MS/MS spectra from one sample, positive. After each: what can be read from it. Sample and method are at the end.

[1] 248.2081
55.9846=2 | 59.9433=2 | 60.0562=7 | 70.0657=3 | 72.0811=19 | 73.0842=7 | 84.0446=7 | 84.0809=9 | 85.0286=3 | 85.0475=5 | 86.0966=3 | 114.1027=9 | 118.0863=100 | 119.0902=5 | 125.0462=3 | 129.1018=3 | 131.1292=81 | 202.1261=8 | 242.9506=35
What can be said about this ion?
Low-mass fragments fit 131.1292 C5H15N4+, 114.1027 C5H12N3+, 84.0809 C5H10N+, 72.0811 C4H10N+. tR 0.5 min.

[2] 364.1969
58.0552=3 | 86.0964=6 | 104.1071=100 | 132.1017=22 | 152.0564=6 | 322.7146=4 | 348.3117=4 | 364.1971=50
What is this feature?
Ranked ion formulas (unconfirmed): C16H30NO8+ (67% of fragment height). Low-mass fragments fit 132.1017 C6H14NO2+, 104.1071 C5H14NO+, 86.0964 C5H12N+. Often a marker: 104.1071 (choline); isomers are possible. tR 0.6 min.

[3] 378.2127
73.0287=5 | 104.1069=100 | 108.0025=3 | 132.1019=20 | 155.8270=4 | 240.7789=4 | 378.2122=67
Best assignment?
Ranked ion formulas (unconfirmed): C17H32NO8+ (75% of fragment height). Low-mass fragments fit 132.1019 C6H14NO2+, 104.1069 C5H14NO+. Often a marker: 104.1069 (choline); isomers are possible. tR 0.9 min.

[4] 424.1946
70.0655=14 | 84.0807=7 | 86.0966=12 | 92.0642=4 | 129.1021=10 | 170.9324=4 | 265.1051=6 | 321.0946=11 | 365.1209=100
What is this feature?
Best ion formula, uncertain: C20H27N5NaO4+. This ion alone may not settle the call. tR 2.4 min.

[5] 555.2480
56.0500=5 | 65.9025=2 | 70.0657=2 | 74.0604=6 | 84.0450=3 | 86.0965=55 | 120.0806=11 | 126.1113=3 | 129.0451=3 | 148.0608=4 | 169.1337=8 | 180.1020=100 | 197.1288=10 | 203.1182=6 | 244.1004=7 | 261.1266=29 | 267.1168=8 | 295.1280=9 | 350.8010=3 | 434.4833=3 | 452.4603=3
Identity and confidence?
Ranked ion formulas (unconfirmed): C25H39N4O8S+ (80% of fragment height). Low-mass fragments fit 169.1337 C9H17N2O+, 120.0806 C8H10N+, 86.0965 C5H12N+, 74.0604 C3H8NO+. Often a marker: 86.0965 (leucine or isoleucine immonium); isomers are possible. tR 2.7 min.

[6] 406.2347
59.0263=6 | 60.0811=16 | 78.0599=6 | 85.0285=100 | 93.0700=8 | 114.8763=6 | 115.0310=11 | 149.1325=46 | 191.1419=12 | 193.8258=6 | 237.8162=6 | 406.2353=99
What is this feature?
Low-mass fragments fit 149.1325 C11H17+, 93.0700 C7H9+, 85.0285 C4H5O2+, 60.0811 C3H10N+. Often a marker: 85.0285 (the acylcarnitine marker); isomers are possible. tR 4.1 min.

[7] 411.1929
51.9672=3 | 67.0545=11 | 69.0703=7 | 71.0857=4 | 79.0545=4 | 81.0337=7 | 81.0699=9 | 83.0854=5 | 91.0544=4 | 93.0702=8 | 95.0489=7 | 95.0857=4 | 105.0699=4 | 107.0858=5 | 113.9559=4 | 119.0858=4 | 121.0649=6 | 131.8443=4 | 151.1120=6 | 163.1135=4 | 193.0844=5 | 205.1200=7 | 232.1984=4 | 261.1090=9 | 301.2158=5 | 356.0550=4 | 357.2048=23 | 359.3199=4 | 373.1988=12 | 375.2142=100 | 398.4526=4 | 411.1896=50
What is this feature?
Low-mass fragments fit 151.1120 C10H15O+, 121.0649 C8H9O+, 95.0489 C6H7O+, 93.0702 C7H9+, 83.0854 C6H11+, 81.0699 C6H9+, 81.0337 C5H5O+, 69.0703 C5H9+, 67.0545 C5H7+. tR 5.0 min.

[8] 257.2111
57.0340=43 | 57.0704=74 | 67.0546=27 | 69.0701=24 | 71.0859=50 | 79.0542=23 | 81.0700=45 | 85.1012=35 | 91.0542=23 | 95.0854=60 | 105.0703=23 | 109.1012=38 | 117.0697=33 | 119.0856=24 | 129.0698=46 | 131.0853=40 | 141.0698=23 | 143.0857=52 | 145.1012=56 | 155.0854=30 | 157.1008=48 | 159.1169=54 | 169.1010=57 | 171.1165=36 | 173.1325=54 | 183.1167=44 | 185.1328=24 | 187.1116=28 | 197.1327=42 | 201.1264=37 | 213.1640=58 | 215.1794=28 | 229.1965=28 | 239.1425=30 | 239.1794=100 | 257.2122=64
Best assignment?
The ion is C15H29O3+. tR 5.3 min.

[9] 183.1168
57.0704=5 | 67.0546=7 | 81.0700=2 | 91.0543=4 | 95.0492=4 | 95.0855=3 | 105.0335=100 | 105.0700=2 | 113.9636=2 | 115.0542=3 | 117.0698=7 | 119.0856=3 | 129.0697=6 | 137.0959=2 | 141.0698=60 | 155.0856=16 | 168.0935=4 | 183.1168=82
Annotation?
The ion is C14H15+. tR 5.4 min.

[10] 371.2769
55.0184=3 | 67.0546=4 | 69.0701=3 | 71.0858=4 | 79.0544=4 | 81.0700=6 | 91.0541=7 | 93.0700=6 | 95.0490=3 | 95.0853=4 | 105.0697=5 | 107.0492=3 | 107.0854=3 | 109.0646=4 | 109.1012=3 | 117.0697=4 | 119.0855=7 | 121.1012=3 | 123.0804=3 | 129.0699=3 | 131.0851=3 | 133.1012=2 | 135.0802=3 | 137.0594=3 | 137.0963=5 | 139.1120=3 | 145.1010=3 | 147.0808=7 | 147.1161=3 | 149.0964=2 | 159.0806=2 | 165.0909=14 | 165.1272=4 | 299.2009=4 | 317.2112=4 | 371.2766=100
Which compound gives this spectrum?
Low-mass fragments fit 165.1272 C11H17O+, 149.0964 C10H13O+, 145.1010 C11H13+, 139.1120 C9H15O+, 137.0963 C9H13O+, 135.0802 C9H11O+, 133.1012 C10H13+, 131.0851 C10H11+, 129.0699 C10H9+, 123.0804 C8H11O+, 121.1012 C9H13+, 119.0855 C9H11+, 117.0697 C9H9+, 109.1012 C8H13+, 109.0646 C7H9O+, 107.0854 C8H11+, 107.0492 C7H7O+, 105.0697 C8H9+, 95.0853 C7H11+, 95.0490 C6H7O+, 93.0700 C7H9+, 91.0541 C7H7+, 81.0700 C6H9+, 79.0544 C6H7+, 71.0858 C5H11+, 69.0701 C5H9+, 67.0546 C5H7+. Often a marker: 91.0541 (benzyl or tropylium); isomers are possible. tR 5.5 min.

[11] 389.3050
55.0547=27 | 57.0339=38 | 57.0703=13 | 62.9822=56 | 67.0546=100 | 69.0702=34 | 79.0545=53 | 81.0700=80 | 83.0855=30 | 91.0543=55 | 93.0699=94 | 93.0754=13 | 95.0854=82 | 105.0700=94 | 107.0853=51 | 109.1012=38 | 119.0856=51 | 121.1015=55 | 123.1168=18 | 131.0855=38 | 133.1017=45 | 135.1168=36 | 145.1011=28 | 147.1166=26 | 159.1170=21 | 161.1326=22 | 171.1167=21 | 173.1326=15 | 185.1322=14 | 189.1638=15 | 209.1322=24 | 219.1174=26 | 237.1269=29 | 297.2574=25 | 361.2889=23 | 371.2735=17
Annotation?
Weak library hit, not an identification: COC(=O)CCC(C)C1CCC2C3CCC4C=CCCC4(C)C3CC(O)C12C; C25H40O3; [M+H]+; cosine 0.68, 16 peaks. Ranked ion formulas (unconfirmed): C25H41O3+ (86% of fragment height). If C25H41O3+: fragment formulas: 297.2574 C22H33+, 209.1322 C16H17+, 189.1638 C14H21+, 185.1322 C14H17+, 173.1326 C13H17+, 171.1167 C13H15+, 161.1326 C12H17+, 159.1170 C12H15+, 147.1166 C11H15+, 145.1011 C11H13+, 135.1168 C10H15+, 133.1017 C10H13+, 131.0855 C10H11+, 123.1168 C9H15+, 121.1015 C9H13+, 119.0856 C9H11+, 109.1012 C8H13+, 107.0853 C8H11+, 105.0700 C8H9+, 95.0854 C7H11+, 93.0699 C7H9+, 91.0543 C7H7+, 83.0855 C6H11+, 81.0700 C6H9+, 79.0545 C6H7+, 69.0702 C5H9+, 67.0546 C5H7+, 57.0703 C4H9+, 57.0339 C3H5O+, 55.0547 C4H7+. tR 6.8 min.

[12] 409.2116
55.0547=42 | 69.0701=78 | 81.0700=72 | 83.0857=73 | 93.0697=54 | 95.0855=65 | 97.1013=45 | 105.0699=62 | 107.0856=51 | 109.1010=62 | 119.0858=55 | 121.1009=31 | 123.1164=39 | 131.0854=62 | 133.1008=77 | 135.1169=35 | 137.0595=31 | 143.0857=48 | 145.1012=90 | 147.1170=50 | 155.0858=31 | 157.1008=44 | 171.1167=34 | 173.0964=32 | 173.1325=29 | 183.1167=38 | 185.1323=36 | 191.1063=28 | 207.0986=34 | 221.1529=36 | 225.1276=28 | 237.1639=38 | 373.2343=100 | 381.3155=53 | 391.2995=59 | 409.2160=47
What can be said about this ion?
Precursor loses HCl to 373.2343. Low-mass fragments fit 173.1325 C13H17+, 171.1167 C13H15+, 157.1008 C12H13+, 155.0858 C12H11+, 147.1170 C11H15+, 145.1012 C11H13+, 143.0857 C11H11+, 135.1169 C10H15+, 133.1008 C10H13+, 131.0854 C10H11+, 123.1164 C9H15+, 121.1009 C9H13+, 119.0858 C9H11+, 109.1010 C8H13+, 107.0856 C8H11+, 105.0699 C8H9+, 97.1013 C7H13+, 95.0855 C7H11+, 93.0697 C7H9+, 83.0857 C6H11+, 81.0700 C6H9+, 69.0701 C5H9+, 55.0547 C4H7+. tR 7.0 min.

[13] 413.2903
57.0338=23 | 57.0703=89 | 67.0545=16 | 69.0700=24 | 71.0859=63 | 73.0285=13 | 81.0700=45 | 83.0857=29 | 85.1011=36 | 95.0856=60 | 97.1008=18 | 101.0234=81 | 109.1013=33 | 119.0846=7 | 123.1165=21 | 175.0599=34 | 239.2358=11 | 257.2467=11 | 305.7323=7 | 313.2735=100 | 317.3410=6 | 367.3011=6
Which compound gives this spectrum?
Best ion formula, uncertain: C23H41O6+. tR 7.8 min.
Annotated peaks: 57.0338 = C3H5O+; 57.0703 = C4H9+; 67.0545 = C5H7+; 69.0700 = C5H9+; 71.0859 = C5H11+; 73.0285 = C3H5O2+; 81.0700 = C6H9+; 83.0857 = C6H11+; 85.1011 = C6H13+; 95.0856 = C7H11+; 97.1008 = C7H13+; 101.0234 = C4H5O3+; 109.1013 = C8H13+; 119.0846 = C9H11+; 123.1165 = C9H15+; 175.0599 = C7H11O5+; 257.2467 = C16H33O2+; 313.2735 = C19H37O3+

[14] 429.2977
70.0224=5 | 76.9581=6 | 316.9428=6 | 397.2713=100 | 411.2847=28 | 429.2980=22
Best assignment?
Ranked ion formulas (unconfirmed): C25H42NaO4+ (45% of fragment height). Precursor loses CH4O to 397.2713. tR 8.3 min.

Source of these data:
Source given for the study: environmental samples
MS platform: Q Exactive
Study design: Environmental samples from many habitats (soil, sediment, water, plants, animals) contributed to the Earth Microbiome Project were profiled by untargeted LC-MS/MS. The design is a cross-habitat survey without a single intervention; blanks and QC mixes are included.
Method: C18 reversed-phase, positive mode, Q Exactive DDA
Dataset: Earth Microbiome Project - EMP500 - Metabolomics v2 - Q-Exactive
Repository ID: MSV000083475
